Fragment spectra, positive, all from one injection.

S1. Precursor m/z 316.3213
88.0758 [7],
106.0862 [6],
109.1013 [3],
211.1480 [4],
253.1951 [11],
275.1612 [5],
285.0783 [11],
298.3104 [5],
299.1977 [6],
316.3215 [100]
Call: Tentative composition C19H42NO2+. RT 603 s.

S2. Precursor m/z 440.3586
83.0857 [15] C6H11+,
89.0598 [31] C4H9O2+,
111.0440 [14] C6H7O2+,
115.1118 [21] C7H15O+,
117.0911 [18] C6H13O2+,
133.0860 [21] C6H13O3+,
173.1537 [36] C10H21O2+,
235.0732 [22],
263.1046 [100],
423.3320 [12] C22H47O7+ loss of NH3
Call: C22H50NO7+; most likely C22H46O7 as [M+NH4]+. No structure assigned. Class: Organooxygen compounds. This scan alone may not settle the call. RT 605 s.
Ranked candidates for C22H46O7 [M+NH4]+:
- CCCCCCCCOCCOCCOCCOCCOCCOCCOCC: 9%
- CCCCCCCCCCOCCOCCOCCOCCOCCOCCO: 7%
- something else: 84%

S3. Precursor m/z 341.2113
81.0700 [17] C6H9+,
95.0855 [17] C7H11+,
155.0854 [16] C12H11+,
169.1011 [19] C13H13+,
183.1167 [17] C14H15+,
197.1324 [25] C15H17+,
253.1951 [25] C19H25+ loss of C3H4O3,
281.1895 [34] C20H25O+ loss of C2H4O2,
296.2946 [100],
341.2093 [50] C22H29O3+ precursor
Call: Ion formula C22H29O3+; adduct and structure open. RT 619 s.

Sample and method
Source given for the study: environmental samples
Instrument: Q Exactive
Preparation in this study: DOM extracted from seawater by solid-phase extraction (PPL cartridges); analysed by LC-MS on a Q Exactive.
Sample: setting: coral reef; method: Q Exactive LC-MS; material: coral reef seawater dissolved organic matter; extract: solid-phase extraction (PPL)
Data set: DOM - Curacao Coral Reef
